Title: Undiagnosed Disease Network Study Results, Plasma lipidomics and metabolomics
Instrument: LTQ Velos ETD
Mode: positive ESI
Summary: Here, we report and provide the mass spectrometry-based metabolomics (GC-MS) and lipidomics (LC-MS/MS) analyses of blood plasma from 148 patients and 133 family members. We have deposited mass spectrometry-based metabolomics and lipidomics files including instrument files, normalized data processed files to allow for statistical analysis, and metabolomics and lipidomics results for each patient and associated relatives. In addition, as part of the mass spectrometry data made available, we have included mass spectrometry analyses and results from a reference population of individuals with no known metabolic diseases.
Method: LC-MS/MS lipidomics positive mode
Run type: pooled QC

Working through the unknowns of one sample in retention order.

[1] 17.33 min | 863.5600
strong (>30%): 603.542 778.499 [C40H75O12P+•] 803.516
medium (5-30%): 579.240 583.331 805.513 845.588
weak (<5%): 524.362 525.390 607.328 673.602 678.502 721.882 802.503 804.453 827.819 828.595 829.389 846.709
Result: Likely formula C45H83O13P ([M+H]+, ion C45H84O13P+). This scan alone may not settle the call. Estimated probability 0.71.

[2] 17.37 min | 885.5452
strong (>30%): 282.971 603.488 625.492
medium (5-30%): 643.501 [C35H73NaO6P+] 803.518
weak (<5%): 264.941 443.283 601.303 802.784
Result: Ion formula probably C45H83NaO13P+. This scan alone may not settle the call. Estimated probability 0.70.

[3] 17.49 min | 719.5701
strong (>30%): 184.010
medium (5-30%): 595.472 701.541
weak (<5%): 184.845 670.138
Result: Ion formula probably C39H80N2O7P+. This scan alone may not settle the call.

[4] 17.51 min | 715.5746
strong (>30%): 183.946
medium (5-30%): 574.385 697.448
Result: Ion formula probably C40H80N2O6P+. This scan alone may not settle the call. Much of the strong signal is not assigned to this ion.

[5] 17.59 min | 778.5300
strong (>30%): 146.982 [C2H5NaO4P+] 573.488 [C37H65O4+] 595.470 719.462 [C39H69NaO8P+ loss of C3H9N]
medium (5-30%): 778.537 [C42H78NNaO8P+ (precursor)]
weak (<5%): 184.073 463.223
Result: Ion formula probably C42H78NNaO8P+. Estimated probability 0.51.

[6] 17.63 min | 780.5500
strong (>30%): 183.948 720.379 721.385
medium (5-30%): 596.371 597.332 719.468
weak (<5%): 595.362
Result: Ion formula probably C44H79NO8P+. This scan alone may not settle the call. Much of the strong signal is not assigned to this ion.

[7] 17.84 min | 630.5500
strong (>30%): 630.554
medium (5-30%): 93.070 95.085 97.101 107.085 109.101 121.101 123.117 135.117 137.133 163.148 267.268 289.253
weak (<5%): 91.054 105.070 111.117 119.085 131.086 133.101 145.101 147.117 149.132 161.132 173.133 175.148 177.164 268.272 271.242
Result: Low-mass fragments fit 173.133 C13H17+, 163.148 C12H19+, 161.132 C12H17+, 149.132 C11H17+, 147.117 C11H15+, 145.101 C11H13+, 137.133 C10H17+, 135.117 C10H15+, 133.101 C10H13+, 131.086 C10H11+, 123.117 C9H15+, 121.101 C9H13+, 119.085 C9H11+, 111.117 C8H15+, 109.101 C8H13+, 107.085 C8H11+, 105.070 C8H9+, 97.101 C7H13+, 95.085 C7H11+, 93.070 C7H9+, 91.054 C7H7+. No formula scored well. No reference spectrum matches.

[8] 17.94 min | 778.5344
strong (>30%): 146.982 [C2H5NaO4P+] 573.488 [C37H65O4+] 595.470
medium (5-30%): 184.073 719.462 [C39H69NaO8P+ loss of C3H9N] 778.538 [C42H78NNaO8P+ (precursor)]
weak (<5%): 185.077 313.274 463.222 [C23H37NaO6P+]
Result: Ion formula probably C42H78NNaO8P+. Estimated probability 0.51.

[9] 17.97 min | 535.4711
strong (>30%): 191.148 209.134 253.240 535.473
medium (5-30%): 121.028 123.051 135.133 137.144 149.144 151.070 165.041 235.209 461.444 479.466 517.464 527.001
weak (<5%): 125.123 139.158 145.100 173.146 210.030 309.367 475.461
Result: Ion formula C34H63O4+; adduct and structure open. This scan alone may not settle the call. Much of the strong signal is not assigned to this ion.

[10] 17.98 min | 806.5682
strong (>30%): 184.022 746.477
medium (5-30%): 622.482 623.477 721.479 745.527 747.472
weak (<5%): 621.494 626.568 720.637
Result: Ion formula probably C46H81NO8P+.

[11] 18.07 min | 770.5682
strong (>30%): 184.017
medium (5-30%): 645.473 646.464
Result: Ion formula probably C43H81NO8P+.

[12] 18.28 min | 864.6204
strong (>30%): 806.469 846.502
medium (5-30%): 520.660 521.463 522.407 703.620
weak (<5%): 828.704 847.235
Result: Ion formula probably C46H88NO13+. The selected precursor is its M+2 isotope peak.

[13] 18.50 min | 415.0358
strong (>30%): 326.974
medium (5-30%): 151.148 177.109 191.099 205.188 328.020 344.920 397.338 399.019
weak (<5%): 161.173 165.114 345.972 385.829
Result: Reads as inorganic or metal-containing ion. This scan alone may not settle the call. Estimated probability 0.78.

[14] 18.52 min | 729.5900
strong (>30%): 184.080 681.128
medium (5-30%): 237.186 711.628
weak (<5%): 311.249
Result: Ion formula C41H82N2O6P+; adduct and structure open. Much of the strong signal is not assigned to this ion.

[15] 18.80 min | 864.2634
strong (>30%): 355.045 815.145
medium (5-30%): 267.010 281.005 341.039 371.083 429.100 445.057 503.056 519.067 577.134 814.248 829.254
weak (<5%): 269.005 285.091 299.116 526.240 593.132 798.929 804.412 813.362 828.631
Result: Reads as siloxane background ion. This scan alone may not settle the call. Estimated probability 0.93.

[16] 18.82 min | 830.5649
strong (>30%): 146.982 [C2H5NaO4P+] 647.502
medium (5-30%): 625.520 [C41H69O4+] 771.495 [C43H73NaO8P+ loss of C3H9N]
weak (<5%): 339.290 [C21H39O3+] 489.239 515.255 830.569 [C46H82NNaO8P+ (precursor)]
Result: Likely formula C46H82NO8P ([M+Na]+, ion C46H82NNaO8P+). Likely class: Glycerophospholipids. Estimated probability 0.78.

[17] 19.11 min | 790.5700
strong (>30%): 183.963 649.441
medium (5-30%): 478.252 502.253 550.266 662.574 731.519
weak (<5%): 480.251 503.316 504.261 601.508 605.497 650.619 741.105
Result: Ion formula probably C46H81NO7P+. This scan alone may not settle the call.

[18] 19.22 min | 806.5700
strong (>30%): 146.982 [C2H5NaO4P+] 601.520 [C39H69O4+] 623.502 747.494 [C41H73NaO8P+ loss of C3H9N] 806.567 [C44H82NNaO8P+ (precursor)]
medium (5-30%): 184.073
weak (<5%): 465.238
Result: Probably PC 36:3, C44H82NO8P, as [M+Na]+. Estimated probability 0.84.

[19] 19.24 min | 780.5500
strong (>30%): 146.982 [C2H5NaO4P+] 575.504 [C37H67O4+] 597.486
medium (5-30%): 184.073 465.238 [C23H39NaO6P+] 721.479 [C39H71NaO8P+ loss of C3H9N]
weak (<5%): 95.085 239.237 263.237 441.238 780.552 [C42H80NNaO8P+ (precursor)]
Result: Likely formula C42H80NO8P ([M+Na]+, ion C42H80NNaO8P+). Likely class: Glycerophospholipids. Estimated probability 0.83.
